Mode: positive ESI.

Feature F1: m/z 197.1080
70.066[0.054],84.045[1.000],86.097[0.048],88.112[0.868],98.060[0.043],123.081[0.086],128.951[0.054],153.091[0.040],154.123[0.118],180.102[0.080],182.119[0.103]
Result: No confident formula. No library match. Elutes at 2.6 min.

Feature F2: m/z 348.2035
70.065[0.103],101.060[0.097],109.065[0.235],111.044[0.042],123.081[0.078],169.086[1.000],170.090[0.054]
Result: Ion C16H30NO7+, likely [M+NH4]+ of C16H26O7; structure open. Elutes at 2.6 min.
Peak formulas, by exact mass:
101.060 C5H9O2+
109.065 C7H9O+
111.044 C6H7O2+
123.081 C8H11O+
169.086 C9H13O3+

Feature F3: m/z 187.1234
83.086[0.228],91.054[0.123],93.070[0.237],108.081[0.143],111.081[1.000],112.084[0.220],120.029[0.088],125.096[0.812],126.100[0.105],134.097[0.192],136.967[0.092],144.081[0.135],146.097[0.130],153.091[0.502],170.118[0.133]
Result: Low-mass fragments fit 146.097 C10H12N+, 144.081 C10H10N+, 134.097 C9H12N+, 108.081 C7H10N+, 93.070 C7H9+, 91.054 C7H7+, 83.086 C6H11+. No confident formula. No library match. Elutes at 2.6 min.

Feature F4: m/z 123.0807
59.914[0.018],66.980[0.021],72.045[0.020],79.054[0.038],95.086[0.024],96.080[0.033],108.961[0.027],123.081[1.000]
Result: The ion is C8H11O+. Elutes at 2.6 min.

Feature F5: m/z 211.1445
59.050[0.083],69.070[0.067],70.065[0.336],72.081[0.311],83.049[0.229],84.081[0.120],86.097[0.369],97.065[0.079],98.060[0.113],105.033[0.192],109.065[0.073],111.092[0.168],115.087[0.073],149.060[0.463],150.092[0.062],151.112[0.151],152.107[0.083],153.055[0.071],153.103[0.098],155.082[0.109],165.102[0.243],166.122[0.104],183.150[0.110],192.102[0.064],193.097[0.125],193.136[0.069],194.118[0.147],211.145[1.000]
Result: Ion formula probably C11H19N2O2+. Elutes at 2.5 min.
Structure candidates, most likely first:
14% 3,4-Methylenedioxy-N-methylamphetamine (MDMA), CNC(C)Cc1ccc2c(c1)OCO2 as [M+NH4]+
6% Cyclo(proline-leucine), CC(C)CC1NC(=O)C2CCCN2C1=O as [M+H]+
80% not listed
Peak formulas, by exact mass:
59.050 C3H7O+
69.070 C5H9+
70.065 C4H8N+
72.081 C4H10N+
83.049 C5H7O+
84.081 C5H10N+
86.097 C5H12N+
97.065 C6H9O+
98.060 C5H8NO+
105.033 C7H5O+
109.065 C7H9O+
111.092 C6H11N2+
115.087 C5H11N2O+ loss of C6H8O
150.092 C9H12NO+ loss of C2H7NO
151.112 C10H15O+ loss of CH4N2O
152.107 C9H14NO+ loss of C2H5NO
153.103 C8H13N2O+ loss of C3H6O
155.082 C7H11N2O2+ loss of C4H8
165.102 C9H13N2O+ loss of C2H6O
166.122 C10H16NO+ loss of CH3NO
183.150 C10H19N2O+ loss of CO
194.118 C11H16NO2+ loss of NH3
211.145 precursor

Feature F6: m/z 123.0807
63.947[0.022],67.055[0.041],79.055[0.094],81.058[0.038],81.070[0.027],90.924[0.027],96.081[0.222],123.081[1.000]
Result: Ion C8H11O+, likely [M+H]+ of C8H10O; structure open. Elutes at 2.6 min.

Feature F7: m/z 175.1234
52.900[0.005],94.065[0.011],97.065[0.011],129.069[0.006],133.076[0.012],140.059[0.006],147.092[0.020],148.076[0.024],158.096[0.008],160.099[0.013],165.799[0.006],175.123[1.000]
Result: Ion C11H15N2+, likely [M+H]+ of C11H14N2; structure open. Elutes at 2.6 min.
Structure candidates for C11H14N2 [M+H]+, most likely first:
10% 3-methyl-5-(2,3,4,5-tetrahydropyridin-6-yl)pyridine, Cc1cncc(C2=NCCCC2)c1
7% 1,2,3,5,6,7-hexahydrodicyclopenta[b,e]pyridin-8-amine, Nc1c2c(nc3c1CCC3)CCC2
6% Cc1cc(N)ccc1N1C=CCC1 (in silico)
5% 5-methyl-2,3-bis(prop-2-enyl)pyrazine, C=CCc1ncc(C)nc1CC=C
72% not listed
Peak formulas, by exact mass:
94.065 C6H8N+ loss of C5H7N
129.069 C10H9+ loss of CH6N2
133.076 C8H9N2+ loss of C3H6
147.092 C9H11N2+ loss of C2H4
158.096 C11H12N+ loss of NH3
160.099 C10H12N2+•
175.123 precursor

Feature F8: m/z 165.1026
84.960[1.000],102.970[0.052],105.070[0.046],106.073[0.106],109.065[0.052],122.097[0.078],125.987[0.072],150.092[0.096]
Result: The ion is C9H13N2O+. This scan alone may not settle the call. Much of the strong signal is not assigned to this ion. Elutes at 2.6 min.

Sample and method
Source: Homo sapiens
Mass spectrometer: Q Exactive
Study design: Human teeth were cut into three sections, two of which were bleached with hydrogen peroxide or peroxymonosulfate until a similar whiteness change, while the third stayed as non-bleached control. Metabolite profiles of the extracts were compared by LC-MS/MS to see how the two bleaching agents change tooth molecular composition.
This injection: method: C18 LC-MS/MS positive mode DDA, Q Exactive; material: tooth crown (enamel and dentin); treatment: hydrogen peroxide bleaching
Dataset: phase 3 300 human teeth samples
